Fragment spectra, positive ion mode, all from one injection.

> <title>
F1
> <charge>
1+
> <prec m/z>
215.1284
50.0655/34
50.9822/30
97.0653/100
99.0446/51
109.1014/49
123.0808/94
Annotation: Ion formula probably C11H19O4+. Estimated probability 0.72. Elutes at 3.5 min. Energy setting: 30.
Annotated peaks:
- 123.0808: C8H11O+ (C3H8O3 lost)
- 109.1014: C8H13+ (C3H6O4 lost)
- 99.0446: C5H7O2+ (C6H12O2 lost)
- 97.0653: C6H9O+ (C5H10O3 lost)
Candidates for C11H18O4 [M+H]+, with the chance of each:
- COC1OC2(C)CC3CCCCC31OO2 0.06
- 2-((1S)-1-Hydroxypentyl)-4-methoxy-2,3-dihydropyran-6-one, CCCCC(O)C1CC(OC)=CC(=O)O1 0.04
- other 0.90

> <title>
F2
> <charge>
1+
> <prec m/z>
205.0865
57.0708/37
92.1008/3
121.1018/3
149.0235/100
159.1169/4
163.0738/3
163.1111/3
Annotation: Tentatively Monobutyl phthalate, CCCCOC(=O)c1ccccc1C(=O)O or a related isomer (C12H14O4, [M+H-H2O]+). Likely class: Benzene and substituted derivatives. Estimated probability 0.64. The spectrum may be mixed. Elutes at 3.5 min. Energy setting: 30.
Annotated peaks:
- 149.0235: C8H5O3+ (C4H8 lost)
- 57.0708: C4H9+ (C8H4O3 lost)
Candidates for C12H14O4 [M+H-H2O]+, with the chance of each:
- Monobutyl phthalate, CCCCOC(=O)c1ccccc1C(=O)O 0.48
- other 0.52

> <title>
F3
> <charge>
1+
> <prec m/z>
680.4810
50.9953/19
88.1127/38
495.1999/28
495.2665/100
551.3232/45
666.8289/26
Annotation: Ion formula C42H67NO4P+; adduct and structure open. This ion alone may not settle the call. Elutes at 3.5 min. Energy setting: 30.

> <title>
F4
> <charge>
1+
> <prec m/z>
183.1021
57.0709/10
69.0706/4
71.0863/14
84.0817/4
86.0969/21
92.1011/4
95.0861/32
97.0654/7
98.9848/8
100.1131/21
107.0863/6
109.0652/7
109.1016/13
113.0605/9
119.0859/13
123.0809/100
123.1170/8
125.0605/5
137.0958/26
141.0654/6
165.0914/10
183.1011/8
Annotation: Mass differences fit C2H4O2 to 123.0809. Low-mass fragments fit 125.0605 C7H9O2+, 123.1170 C9H15+, 123.0809 C8H11O+, 119.0859 C9H11+, 113.0605 C6H9O2+, 109.1016 C8H13+, 109.0652 C7H9O+, 107.0863 C8H11+, 97.0654 C6H9O+, 95.0861 C7H11+, 71.0863 C5H11+. The spectrum may be mixed. Elutes at 3.5 min. Energy setting: 30.

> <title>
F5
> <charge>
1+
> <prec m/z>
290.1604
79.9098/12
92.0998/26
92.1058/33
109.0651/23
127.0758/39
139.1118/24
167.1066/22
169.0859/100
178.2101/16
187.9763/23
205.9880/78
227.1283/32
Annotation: Ion formula probably C13H24NO6+. This spectrum alone may not be enough to confirm it. Elutes at 3.5 min. Energy setting: 30.

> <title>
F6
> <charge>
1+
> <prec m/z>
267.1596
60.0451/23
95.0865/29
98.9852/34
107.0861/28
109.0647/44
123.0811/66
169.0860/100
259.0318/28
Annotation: Ion formula probably C15H23O4+. Estimated probability 0.82. Elutes at 3.5 min. Energy setting: 30.
Annotated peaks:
- 169.0860: C9H13O3+ (C6H10O lost)
- 123.0811: C8H11O+ (C7H12O3 lost)
- 109.0647: C7H9O+ (C8H14O3 lost)
- 107.0861: C8H11+ (C7H12O4 lost)
- 95.0865: C7H11+ (C8H12O4 lost)
Candidates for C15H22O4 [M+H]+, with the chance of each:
- Sambucinol, CC1=CC23OC4C(O)CC(C)(C4(CO)O2)C3(C)CC1 0.12
- other 0.88

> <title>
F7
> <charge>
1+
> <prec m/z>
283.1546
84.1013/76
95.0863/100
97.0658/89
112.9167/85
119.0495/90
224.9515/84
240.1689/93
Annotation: Ion formula probably C15H23O5+. A better scan would help confirm this. The spectrum may be mixed. Elutes at 3.5 min. Energy setting: 30.

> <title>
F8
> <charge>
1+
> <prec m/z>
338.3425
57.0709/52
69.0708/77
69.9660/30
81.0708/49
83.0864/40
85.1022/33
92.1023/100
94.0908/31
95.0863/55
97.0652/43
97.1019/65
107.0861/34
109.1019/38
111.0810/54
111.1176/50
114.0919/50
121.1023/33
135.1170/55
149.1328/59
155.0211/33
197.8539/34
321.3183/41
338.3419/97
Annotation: Ion formula C22H44NO+; adduct and structure open. Likely class: Fatty Acyls. Estimated probability 0.98. Elutes at 3.5 min. Energy setting: 30.
Annotated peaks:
- 338.3419: C22H44NO+ (precursor)
- 321.3183: C22H41O+ (NH3 lost)
- 149.1328: C11H17+ (C11H27NO lost)
- 135.1170: C10H15+
- 121.1023: C9H13+
- 114.0919: C6H12NO+
- 111.1176: C8H15+
- 111.0810: C7H11O+
- 109.1019: C8H13+
- 107.0861: C8H11+
- 97.1019: C7H13+
- 97.0652: C6H9O+
- 95.0863: C7H11+
- 85.1022: C6H13+
- 83.0864: C6H11+
- 81.0708: C6H9+
- 69.0708: C5H9+
- 57.0709: C4H9+

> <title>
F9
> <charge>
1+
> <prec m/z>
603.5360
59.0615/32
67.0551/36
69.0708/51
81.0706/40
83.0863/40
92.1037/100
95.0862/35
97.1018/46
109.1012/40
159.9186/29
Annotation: Ion formula C39H71O4+; adduct and structure open. Likely class: Glycerolipids. A better scan would help confirm this. Estimated probability 0.97. Elutes at 3.5 min. Energy setting: 30.
Annotated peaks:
- 109.1012: C8H13+
- 97.1018: C7H13+
- 95.0862: C7H11+
- 83.0863: C6H11+
- 81.0706: C6H9+
- 69.0708: C5H9+
- 67.0551: C5H7+

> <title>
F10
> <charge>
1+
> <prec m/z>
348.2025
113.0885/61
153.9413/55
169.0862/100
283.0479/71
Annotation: Ion formula probably C16H30NO7+. Some main peaks are unassigned, so the spectrum may be mixed. Elutes at 3.5 min. Energy setting: 30.

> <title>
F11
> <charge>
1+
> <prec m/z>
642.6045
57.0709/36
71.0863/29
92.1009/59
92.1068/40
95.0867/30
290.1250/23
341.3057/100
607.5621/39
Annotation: Ion C39H80NO5+, likely [M+NH4]+ of C39H76O5; structure open. Likely class: Glycerolipids. Estimated probability 0.98. Elutes at 3.5 min. Energy setting: 30.
Annotated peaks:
- 341.3057: C21H41O3+
- 95.0867: C7H11+
- 71.0863: C5H11+
- 57.0709: C4H9+

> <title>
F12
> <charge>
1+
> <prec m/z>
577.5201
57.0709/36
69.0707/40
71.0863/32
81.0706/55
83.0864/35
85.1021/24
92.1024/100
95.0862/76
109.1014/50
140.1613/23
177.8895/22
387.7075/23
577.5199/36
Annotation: Ion formula probably C37H69O4+. Likely class: Glycerolipids. Estimated probability 0.65. Elutes at 3.5 min. Energy setting: 30.
Annotated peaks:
- 577.5199: C37H69O4+ (precursor)
- 109.1014: C8H13+
- 95.0862: C7H11+
- 85.1021: C6H13+
- 83.0864: C6H11+
- 81.0706: C6H9+
- 71.0863: C5H11+
- 69.0707: C5H9+
- 57.0709: C4H9+

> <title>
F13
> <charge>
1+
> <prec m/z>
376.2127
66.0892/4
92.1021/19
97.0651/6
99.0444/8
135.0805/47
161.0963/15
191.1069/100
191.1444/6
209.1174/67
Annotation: Likely Bisphenol A (2,3-dihydroxypropyl) glycidyl ether, CC(C)(c1ccc(OCC(O)CO)cc1)c1ccc(OCC2CO2)cc1 (C21H26O5, [M+NH4]+). Likely class: Benzene and substituted derivatives. Estimated probability 0.88. Elutes at 3.5 min. Energy setting: 30.
Annotated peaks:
- 191.1444: C13H19O+ (C8H11NO4 lost)
- 191.1069: C12H15O2+ from *C(C)(C)c1ccc(OCC2CO2)cc1
- 161.0963: C11H13O+
- 135.0805: C9H11O+
- 99.0444: C5H7O2+
- 97.0651: C6H9O+
Candidates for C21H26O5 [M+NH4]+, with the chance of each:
- Bisphenol A (2,3-dihydroxypropyl) glycidyl ether, CC(C)(c1ccc(OCC(O)CO)cc1)c1ccc(OCC2CO2)cc1 0.88
- other 0.12

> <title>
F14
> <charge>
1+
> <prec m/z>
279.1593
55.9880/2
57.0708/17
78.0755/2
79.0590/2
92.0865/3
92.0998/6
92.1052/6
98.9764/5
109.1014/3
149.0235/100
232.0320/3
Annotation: Tentatively MEHP, CCCCC(CC)COC(=O)c1ccccc1C(=O)O (C16H22O4, [M+H]+). Likely class: Benzene and substituted derivatives. Estimated probability 0.53. Elutes at 3.5 min. Energy setting: 30.
Annotated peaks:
- 149.0235: C8H5O3+ (C8H18O lost)
- 57.0708: C4H9+
Candidates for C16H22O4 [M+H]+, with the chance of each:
- MEHP, CCCCC(CC)COC(=O)c1ccccc1C(=O)O 0.53
- Dibutyl phthalate, CCCCOC(=O)c1ccccc1C(=O)OCCCC 0.08
- Octyl hydrogen phthalate, CCCCCCCCOC(=O)c1ccccc1C(=O)O 0.06
- Diisobutyl phthalate, CC(C)COC(=O)c1ccccc1C(=O)OCC(C)C 0.04
- other 0.29

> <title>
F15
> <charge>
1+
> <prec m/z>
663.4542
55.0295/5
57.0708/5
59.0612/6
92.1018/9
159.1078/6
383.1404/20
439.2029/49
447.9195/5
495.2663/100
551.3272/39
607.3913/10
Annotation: Ion formula C42H64O4P+; adduct and structure open. A better scan would help confirm this. Elutes at 3.6 min. Energy setting: 30.

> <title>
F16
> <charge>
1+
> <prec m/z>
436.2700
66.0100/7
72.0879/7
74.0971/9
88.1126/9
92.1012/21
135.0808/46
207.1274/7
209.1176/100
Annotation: Likely CC(C)OCC(O)COc1ccc(C(C)(C)c2ccc(OCC(O)CO)cc2)cc1 (C24H34O6, [M+NH4]+). Likely class: Benzene and substituted derivatives. Estimated probability 0.75. Elutes at 3.6 min. Energy setting: 30.
Annotated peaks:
- 209.1176: C12H17O3+
- 135.0808: C9H11O+
Candidates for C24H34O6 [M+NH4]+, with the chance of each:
- CC(C)OCC(O)COc1ccc(C(C)(C)c2ccc(OCC(O)CO)cc2)cc1 0.75
- other 0.25

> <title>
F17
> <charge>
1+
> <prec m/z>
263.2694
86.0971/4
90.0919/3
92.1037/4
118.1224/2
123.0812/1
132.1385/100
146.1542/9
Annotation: Possibly a dimer of the ion at 132.1385. Low-mass fragments fit 146.1542 C8H20NO+, 132.1385 C7H18NO+. Elutes at 3.6 min. Energy setting: 30.

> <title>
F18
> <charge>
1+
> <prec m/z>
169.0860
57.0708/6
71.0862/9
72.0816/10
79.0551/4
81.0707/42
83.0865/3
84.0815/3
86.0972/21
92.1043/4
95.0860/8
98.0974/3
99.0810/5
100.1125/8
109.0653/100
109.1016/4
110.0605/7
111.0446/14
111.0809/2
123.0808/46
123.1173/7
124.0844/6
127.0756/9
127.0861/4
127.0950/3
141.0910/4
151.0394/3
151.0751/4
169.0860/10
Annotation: Mass differences fit CH2O2 to 123.0808, C2H4O2 to 109.0653. Low-mass fragments fit 111.0446 C6H7O2+, 110.0605 C6H8NO+, 109.0653 C7H9O+, 95.0860 C7H11+, 81.0707 C6H9+, 71.0862 C5H11+, 57.0708 C4H9+. The spectrum may be mixed. Elutes at 3.6 min. Energy setting: 30.

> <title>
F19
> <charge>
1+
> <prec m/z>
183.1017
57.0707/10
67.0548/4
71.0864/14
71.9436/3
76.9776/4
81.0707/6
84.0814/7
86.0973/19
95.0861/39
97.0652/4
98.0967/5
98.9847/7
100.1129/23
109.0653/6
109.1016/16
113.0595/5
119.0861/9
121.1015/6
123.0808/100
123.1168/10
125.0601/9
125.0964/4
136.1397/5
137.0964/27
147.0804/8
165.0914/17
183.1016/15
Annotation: Mass differences fit C2H4O2 to 123.0808. Low-mass fragments fit 125.0601 C7H9O2+, 123.0808 C8H11O+, 121.1015 C9H13+, 119.0861 C9H11+, 109.1016 C8H13+, 109.0653 C7H9O+, 95.0861 C7H11+, 81.0707 C6H9+, 71.0864 C5H11+, 57.0707 C4H9+. The spectrum may be mixed. Elutes at 3.6 min. Energy setting: 30.

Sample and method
Organism or sample type: Homo sapiens
Mass spectrometer: Thermo Q Exactive Orbitrap
This injection: strain: A375; material: melanoma cells; method: positive ion mode, C18 reversed phase; extract: methanol; chromatography: Reversed phase; Phenomenex Kinetex C18 (30 x 2.1mm,1.7 um)
Title: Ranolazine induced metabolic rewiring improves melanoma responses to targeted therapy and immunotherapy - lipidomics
